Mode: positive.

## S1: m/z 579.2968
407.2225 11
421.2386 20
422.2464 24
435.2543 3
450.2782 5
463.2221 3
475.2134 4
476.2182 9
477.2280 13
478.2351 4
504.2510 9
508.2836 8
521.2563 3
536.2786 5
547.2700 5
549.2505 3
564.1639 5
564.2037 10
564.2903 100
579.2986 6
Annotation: Ion formula C35H39N4O4+; adduct and structure open. This scan alone may not settle the call. Elutes at 1351 s.

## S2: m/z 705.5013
71.0854 12 C5H11+
85.1009 10 C6H13+
327.0783 100 C18H16O4P+
453.2192 47 C27H34O4P+
579.3803 8
Annotation: Ion formula probably C45H70O4P+. Class: Organic phosphoric acids and derivatives. (p = 0.67). Elutes at 1384 s.
Possible structures for C45H69O4P [M+H]+ (probability): tris(2-nonylphenyl) phosphate, CCCCCCCCCc1ccccc1OP(=O)(Oc1ccccc1CCCCCCCCC)Oc1ccccc1CCCCCCCCC 0.09; tris[2-(7-methyloctyl)phenyl] phosphate, CC(C)CCCCCCc1ccccc1OP(=O)(Oc1ccccc1CCCCCCC(C)C)Oc1ccccc1CCCCCCC(C)C 0.07; tris(4-nonylphenyl) phosphate, CCCCCCCCCc1ccc(OP(=O)(Oc2ccc(CCCCCCCCC)cc2)Oc2ccc(CCCCCCCCC)cc2)cc1 0.07; CCCCCCC(C)(C)c1ccc(OP(=O)(Oc2ccc(C(C)(C)CCCCCC)cc2)Oc2ccc(C(C)(C)CCCCCC)cc2)cc1 (in silico) 0.04; other 0.73

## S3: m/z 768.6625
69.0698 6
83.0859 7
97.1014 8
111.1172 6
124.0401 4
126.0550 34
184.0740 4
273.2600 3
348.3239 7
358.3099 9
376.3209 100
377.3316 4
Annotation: Small ions: 126.0550 C6H8NO2+, 111.1172 C8H15+, 97.1014 C7H13+, 83.0859 C6H11+, 69.0698 C5H9+. No formula scored well. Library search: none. Elutes at 1368 s.

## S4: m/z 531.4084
57.0697 8 C4H9+
71.0854 14 C5H11+
73.0283 14 C3H5O2+
77.0054 7 C2H5OS+
85.1010 11 C6H13+
97.1011 4 C7H13+
105.0004 100 C3H5O2S+
123.0111 6 C3H7O3S+
Annotation: Likely CCCCCCCCCCCCOC(=O)CCSCCC(=O)OCCCCCCC(O)CCCCC or a close isomer (C30H58O5S, [M+H]+). (p = 0.86). Elutes at 1393 s.
Possible structures for C30H58O5S [M+H]+ (probability): Didodecyl 3,3'-sulphinylbispropionate, CCCCCCCCCCCCOC(=O)CC[S+]([O-])CCC(=O)OCCCCCCCCCCCC 0.30; CCCCCCCCCCCCOC(=O)CCSCCC(=O)OCCCCCCC(O)CCCCC 0.05; CCCCCCCCCCCCOC(=O)CCSCC(O)C(=O)OCCCCCCCCCCCC 0.04; CC(C)CCCCCCCCCOC(=O)CC[S+]([O-])CCC(=O)OCCCCCCCCCC(C)C (in silico) 0.03; CCCCCCCCCCCCOC(=O)CCSCCC(=O)OCCCCCCCCCCCCO (in silico) 0.03; other 0.55

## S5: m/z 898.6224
169.0469 6 C6H10NaO4+
203.0528 4 C6H12NaO6+
259.0782 3
361.1105 17 C13H22NaO10+
379.1208 100 C13H24NaO11+
380.1240 16
560.5007 5 C34H67NNaO3+
722.5872 13
723.5917 6
Annotation: Tentatively the lipid Hex2Cer 35:1;O2 (C47H89NO13, [M+Na]+). (p = 0.65). Elutes at 1355 s.

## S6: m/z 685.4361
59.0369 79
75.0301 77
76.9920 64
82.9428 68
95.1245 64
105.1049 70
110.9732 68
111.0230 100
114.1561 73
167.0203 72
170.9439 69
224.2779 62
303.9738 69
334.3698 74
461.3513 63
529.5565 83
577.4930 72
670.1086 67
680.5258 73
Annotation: Ion formula C42H63NaO4P+; adduct and structure open. Another ion of the same compound would help confirm this. Elutes at 1378 s.

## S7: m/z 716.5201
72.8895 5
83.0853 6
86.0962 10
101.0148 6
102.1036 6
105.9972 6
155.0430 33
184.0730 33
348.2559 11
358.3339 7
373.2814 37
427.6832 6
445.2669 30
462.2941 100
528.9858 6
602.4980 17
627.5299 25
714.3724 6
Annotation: Ion formula probably C39H75NO8P+. This scan alone may not settle the call. Elutes at 1401 s.

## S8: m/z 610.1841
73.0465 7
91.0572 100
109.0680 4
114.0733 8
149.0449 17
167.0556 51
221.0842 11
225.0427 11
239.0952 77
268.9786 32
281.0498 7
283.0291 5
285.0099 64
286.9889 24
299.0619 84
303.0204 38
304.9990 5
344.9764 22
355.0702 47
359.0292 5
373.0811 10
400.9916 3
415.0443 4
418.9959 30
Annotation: Likely siloxane background ion. (p = 0.95). Elutes at 1350 s.

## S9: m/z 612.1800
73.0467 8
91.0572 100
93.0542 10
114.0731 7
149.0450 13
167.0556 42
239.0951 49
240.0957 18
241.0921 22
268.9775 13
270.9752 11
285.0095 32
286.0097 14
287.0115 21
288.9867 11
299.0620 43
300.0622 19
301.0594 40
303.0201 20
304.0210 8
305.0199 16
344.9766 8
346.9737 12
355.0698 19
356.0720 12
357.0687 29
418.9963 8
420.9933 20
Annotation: Likely siloxane background ion. This scan alone may not settle the call. (p = 0.93). Elutes at 1351 s.

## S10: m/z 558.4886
67.0540 25 C5H7+
69.0698 12 C5H9+
79.0542 12 C6H7+
81.0698 35 C6H9+
82.0650 11 C5H8N+
91.0541 12 C7H7+
93.0695 7 C7H9+
95.0854 55 C7H11+
97.1006 9 C7H13+
105.0696 11 C8H9+
107.0853 7 C8H11+
109.1011 27 C8H13+
117.0701 14 C9H9+
119.0855 13 C9H11+
121.0883 9
121.1009 15 C9H13+
123.1166 11 C9H15+
131.0855 19 C10H11+
133.1013 13 C10H13+
135.1170 7 C10H15+
145.1007 10 C11H13+
159.1171 13 C12H15+
252.2319 45 C16H30NO+
260.2389 6
271.2427 19 C20H31+
286.2523 7 C20H32N+
288.2688 100 C20H34N+
306.2789 18 C20H36NO+
Annotation: Probably Cer 36:5;O2, C36H63NO3, as [M+H]+. (p = 0.71). Elutes at 1400 s.

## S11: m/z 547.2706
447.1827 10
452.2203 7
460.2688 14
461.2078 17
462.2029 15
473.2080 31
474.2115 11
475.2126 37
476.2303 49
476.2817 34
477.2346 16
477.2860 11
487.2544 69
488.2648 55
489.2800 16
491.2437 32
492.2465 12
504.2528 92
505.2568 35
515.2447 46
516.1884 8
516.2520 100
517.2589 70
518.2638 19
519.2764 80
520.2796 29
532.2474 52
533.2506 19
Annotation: Ion formula probably C34H35N4O3+. Elutes at 1330 s.

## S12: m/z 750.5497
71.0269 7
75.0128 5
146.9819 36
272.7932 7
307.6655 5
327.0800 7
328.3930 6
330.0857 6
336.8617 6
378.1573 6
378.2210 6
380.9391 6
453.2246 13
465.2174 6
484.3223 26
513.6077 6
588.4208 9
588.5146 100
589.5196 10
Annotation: Ion formula probably C41H77NNaO9+. This scan alone may not settle the call. Elutes at 1364 s.

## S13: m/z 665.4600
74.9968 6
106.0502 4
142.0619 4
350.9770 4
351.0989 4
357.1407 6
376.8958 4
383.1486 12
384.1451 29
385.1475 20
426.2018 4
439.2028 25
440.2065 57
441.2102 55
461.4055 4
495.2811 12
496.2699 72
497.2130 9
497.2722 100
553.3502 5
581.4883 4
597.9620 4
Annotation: Ion formula C42H64O4P+; adduct and structure open. What was isolated is the M+2 isotope of that ion. Elutes at 1379 s.

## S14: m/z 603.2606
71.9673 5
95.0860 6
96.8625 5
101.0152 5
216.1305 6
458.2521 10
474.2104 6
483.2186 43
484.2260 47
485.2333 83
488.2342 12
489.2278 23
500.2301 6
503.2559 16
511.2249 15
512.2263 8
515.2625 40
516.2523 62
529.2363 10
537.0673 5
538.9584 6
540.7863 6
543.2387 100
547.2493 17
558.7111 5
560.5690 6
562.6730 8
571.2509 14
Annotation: Neutral losses: C2H4O2 to 543.2387. Small ions: 95.0860 C7H11+. No formula scored well. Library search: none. Elutes at 1327 s.

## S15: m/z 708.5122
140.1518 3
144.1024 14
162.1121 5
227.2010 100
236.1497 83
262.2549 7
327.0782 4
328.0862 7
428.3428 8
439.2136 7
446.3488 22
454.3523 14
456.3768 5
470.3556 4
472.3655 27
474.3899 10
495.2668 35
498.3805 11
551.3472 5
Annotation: Small ions: 162.1121 C7H16NO3+, 144.1024 C7H14NO2+. No formula scored well. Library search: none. Elutes at 1377 s.

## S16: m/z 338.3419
57.0698 20 C4H9+
69.0698 52 C5H9+
71.0855 30 C5H11+
81.0698 40 C6H9+
83.0855 83 C6H11+
85.1011 27 C6H13+
95.0855 57 C7H11+
97.0648 26 C6H9O+
97.1012 100 C7H13+
100.0757 35 C5H10NO+
107.0855 23 C8H11+
109.1013 41 C8H13+
111.0806 28 C7H11O+
111.1169 52 C8H15+
114.0914 53 C6H12NO+
121.1013 42 C9H13+
123.1170 22 C9H15+
125.0962 25 C8H13O+
128.1072 31 C7H14NO+
135.1171 55 C10H15+
139.1120 21 C9H15O+
142.1229 21 C8H16NO+
149.1328 44 C11H17+
163.1485 25 C12H19+
177.1643 16 C13H21+
303.3054 34 C22H39+ (H2O + NH3 lost)
321.3153 26 C22H41O+ (NH3 lost)
338.3424 46 precursor
Annotation: C22H44NO+; most likely C22H43NO as [M+H]+. No structure assigned. Class: Fatty Acyls. (p = 0.96). Elutes at 1329 s.

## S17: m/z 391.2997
81.0697 8 C6H9+
107.0856 12 C8H11+
149.0235 37
159.1170 6 C12H15+
171.0809 10 C12H11O+
171.1161 7 C13H15+
173.0960 15 C12H13O+
177.1630 6 C13H21+
207.1157 6
209.1325 7 C16H17+
211.1120 6 C15H15O+
225.1274 8 C16H17O+
227.1435 15 C16H19O+
235.1474 7 C18H19+
237.1274 8 C17H17O+
241.1586 8 C17H21O+
249.1648 14
263.1804 11 C20H23+
265.1592 12 C19H21O+
266.1659 13 C19H22O+•
267.1755 10
293.1905 11 C21H25O+ (C7H14 lost)
307.2064 8 C22H27O+ (C6H12 lost)
333.2563 13
363.2675 7 C26H35O+ (C2H4 lost)
373.2897 7 C28H37+ (H2O lost)
384.0035 10
391.2999 100 precursor
Annotation: Ion formula probably C28H39O+. This scan alone may not settle the call. (p = 0.74). Elutes at 1345 s.

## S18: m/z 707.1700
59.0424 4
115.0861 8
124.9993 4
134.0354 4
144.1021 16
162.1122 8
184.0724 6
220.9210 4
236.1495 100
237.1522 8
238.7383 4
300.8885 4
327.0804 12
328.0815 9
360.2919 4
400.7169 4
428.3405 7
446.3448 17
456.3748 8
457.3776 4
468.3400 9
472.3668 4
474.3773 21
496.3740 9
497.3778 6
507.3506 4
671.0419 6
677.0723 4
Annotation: Small ions: 162.1122 C7H16NO3+, 144.1021 C7H14NO2+, 115.0861 C5H11N2O+. No formula scored well. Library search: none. Elutes at 1337 s.

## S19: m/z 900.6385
203.0533 4
259.0793 4
361.1111 16 C13H22NaO10+
379.0590 4
379.0807 5
379.1215 100 C13H24NaO11+
380.1252 15
381.1274 3
724.4796 3
724.6110 11 C43H82NO7+
725.6135 6
Annotation: Probably Hex2Cer 35:0;O2, C47H91NO13, as [M+Na]+. Another ion of the same compound would help confirm this. (p = 0.77). Elutes at 1374 s.

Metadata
Source given for the study: environmental samples
Mass spectrometer: Q Exactive
Preparation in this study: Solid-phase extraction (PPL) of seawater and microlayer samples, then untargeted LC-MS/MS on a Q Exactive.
Setting: seaspray mesocosm
Extract: solid-phase extraction (PPL)
Material: total organic matter
Title: Environmental MEtabolomics from SEASCAPE Ocean Seaspray Mesocosm Experiment 2019
